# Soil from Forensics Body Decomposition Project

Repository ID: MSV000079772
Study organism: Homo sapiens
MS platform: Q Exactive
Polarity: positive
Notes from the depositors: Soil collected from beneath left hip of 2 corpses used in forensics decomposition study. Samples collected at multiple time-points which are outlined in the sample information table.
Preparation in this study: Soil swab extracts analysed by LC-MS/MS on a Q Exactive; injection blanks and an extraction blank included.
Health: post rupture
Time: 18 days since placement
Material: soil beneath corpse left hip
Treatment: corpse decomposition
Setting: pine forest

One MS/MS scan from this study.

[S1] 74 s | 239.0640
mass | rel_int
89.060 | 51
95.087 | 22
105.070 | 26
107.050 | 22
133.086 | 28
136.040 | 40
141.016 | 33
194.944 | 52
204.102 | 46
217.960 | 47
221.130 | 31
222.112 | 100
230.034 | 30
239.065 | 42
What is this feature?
Small ions: 89.060 C4H9O2+. Often a marker: 89.060 (polyethylene glycol unit); isomers are possible. No formula scored well. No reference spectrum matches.
